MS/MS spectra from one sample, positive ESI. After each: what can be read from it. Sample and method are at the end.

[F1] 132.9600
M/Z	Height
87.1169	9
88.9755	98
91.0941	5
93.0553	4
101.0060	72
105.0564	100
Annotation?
Reads as inorganic or metal-containing ion. This scan alone may not settle the call. Observed at 10.6 min.

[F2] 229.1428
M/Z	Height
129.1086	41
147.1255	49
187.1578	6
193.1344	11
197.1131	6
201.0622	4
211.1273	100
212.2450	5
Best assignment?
Ion formula probably C12H21O4+. This scan alone may not settle the call. Some main peaks are unassigned, so the spectrum may be mixed. Observed at 10.6 min.

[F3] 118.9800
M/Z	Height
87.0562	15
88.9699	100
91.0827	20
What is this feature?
Reads as inorganic or metal-containing ion. This scan alone may not settle the call. Observed at 10.6 min.

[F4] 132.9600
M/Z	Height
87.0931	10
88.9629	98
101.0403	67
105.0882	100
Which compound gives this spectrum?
Reads as inorganic or metal-containing ion. This scan alone may not settle the call. Observed at 10.7 min.

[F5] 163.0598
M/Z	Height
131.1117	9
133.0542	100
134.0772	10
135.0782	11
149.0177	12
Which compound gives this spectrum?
Ion formula probably C6H11O5+. This scan alone may not settle the call. Some main peaks are unassigned, so the spectrum may be mixed. Observed at 10.6 min.

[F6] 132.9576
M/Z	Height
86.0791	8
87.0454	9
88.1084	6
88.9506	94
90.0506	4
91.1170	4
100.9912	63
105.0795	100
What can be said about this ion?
Reads as inorganic or metal-containing ion. This scan alone may not settle the call. Observed at 10.6 min.

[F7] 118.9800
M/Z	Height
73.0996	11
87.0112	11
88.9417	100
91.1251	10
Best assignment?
Reads as inorganic or metal-containing ion. This scan alone may not settle the call. Observed at 10.6 min.

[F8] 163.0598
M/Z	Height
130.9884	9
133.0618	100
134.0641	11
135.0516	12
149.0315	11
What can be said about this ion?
Ion formula probably C6H11O5+. This scan alone may not settle the call. Some main peaks are unassigned, so the spectrum may be mixed. Observed at 10.6 min.

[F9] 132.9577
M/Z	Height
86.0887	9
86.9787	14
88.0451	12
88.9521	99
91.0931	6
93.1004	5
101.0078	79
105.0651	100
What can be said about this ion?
Reads as inorganic or metal-containing ion. This scan alone may not settle the call. Observed at 10.6 min.

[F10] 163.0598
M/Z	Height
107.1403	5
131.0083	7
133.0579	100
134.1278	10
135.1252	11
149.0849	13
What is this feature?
Ion formula probably C6H11O5+. This scan alone may not settle the call. Some main peaks are unassigned, so the spectrum may be mixed. Observed at 10.6 min.

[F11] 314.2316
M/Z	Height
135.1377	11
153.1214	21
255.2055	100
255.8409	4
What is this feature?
Ion formula probably C17H32NO4+. This scan alone may not settle the call. Some main peaks are unassigned, so the spectrum may be mixed. Observed at 10.7 min.

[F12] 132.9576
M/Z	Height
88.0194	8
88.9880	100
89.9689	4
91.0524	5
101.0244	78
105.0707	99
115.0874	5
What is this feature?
Reads as inorganic or metal-containing ion. This scan alone may not settle the call. Observed at 10.6 min.

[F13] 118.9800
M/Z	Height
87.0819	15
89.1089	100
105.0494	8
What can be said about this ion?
Reads as inorganic or metal-containing ion. This scan alone may not settle the call. Observed at 10.6 min.

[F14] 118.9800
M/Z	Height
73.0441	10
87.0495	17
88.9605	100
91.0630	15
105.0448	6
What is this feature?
Reads as inorganic or metal-containing ion. This scan alone may not settle the call. Observed at 10.6 min.

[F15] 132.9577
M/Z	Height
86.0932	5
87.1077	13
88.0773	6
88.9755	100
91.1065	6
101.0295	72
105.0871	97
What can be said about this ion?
Reads as inorganic or metal-containing ion. This scan alone may not settle the call. Observed at 10.6 min.

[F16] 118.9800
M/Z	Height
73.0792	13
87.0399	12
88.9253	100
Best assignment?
Reads as inorganic or metal-containing ion. This scan alone may not settle the call. Observed at 10.6 min.

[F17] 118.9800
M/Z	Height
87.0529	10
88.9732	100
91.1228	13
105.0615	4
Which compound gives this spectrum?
Reads as inorganic or metal-containing ion. This scan alone may not settle the call. Observed at 10.7 min.

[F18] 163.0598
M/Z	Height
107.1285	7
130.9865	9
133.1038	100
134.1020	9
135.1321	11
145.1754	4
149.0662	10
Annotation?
Ion formula probably C6H11O5+. This scan alone may not settle the call. Some main peaks are unassigned, so the spectrum may be mixed. Observed at 10.7 min.

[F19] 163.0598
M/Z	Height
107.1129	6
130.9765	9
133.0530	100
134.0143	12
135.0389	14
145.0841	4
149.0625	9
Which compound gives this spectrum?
Ion formula probably C6H11O5+. This scan alone may not settle the call. Observed at 10.6 min.

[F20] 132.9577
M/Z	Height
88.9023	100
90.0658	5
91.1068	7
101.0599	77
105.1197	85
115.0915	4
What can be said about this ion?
Reads as inorganic or metal-containing ion. This scan alone may not settle the call. Observed at 10.6 min.

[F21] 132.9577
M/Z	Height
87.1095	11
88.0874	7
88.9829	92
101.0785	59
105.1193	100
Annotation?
Reads as inorganic or metal-containing ion. This scan alone may not settle the call. Observed at 10.5 min.

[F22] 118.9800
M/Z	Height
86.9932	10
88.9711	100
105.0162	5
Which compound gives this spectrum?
Reads as inorganic or metal-containing ion. This scan alone may not settle the call. Observed at 10.6 min.

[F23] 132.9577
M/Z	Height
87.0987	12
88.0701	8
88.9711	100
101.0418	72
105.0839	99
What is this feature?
Reads as inorganic or metal-containing ion. This scan alone may not settle the call. Observed at 10.5 min.

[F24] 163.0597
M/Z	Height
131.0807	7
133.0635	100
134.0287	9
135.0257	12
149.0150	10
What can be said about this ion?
Ion formula probably C6H11O5+. This scan alone may not settle the call. Some main peaks are unassigned, so the spectrum may be mixed. Observed at 10.7 min.

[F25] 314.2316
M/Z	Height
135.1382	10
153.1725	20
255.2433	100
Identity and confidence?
Ion formula probably C17H32NO4+. This scan alone may not settle the call. Some main peaks are unassigned, so the spectrum may be mixed. Observed at 10.6 min.

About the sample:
MS platform: LTQ Orbitrap Velos (Thermo Scientific)
Run type: pooled QC
Project: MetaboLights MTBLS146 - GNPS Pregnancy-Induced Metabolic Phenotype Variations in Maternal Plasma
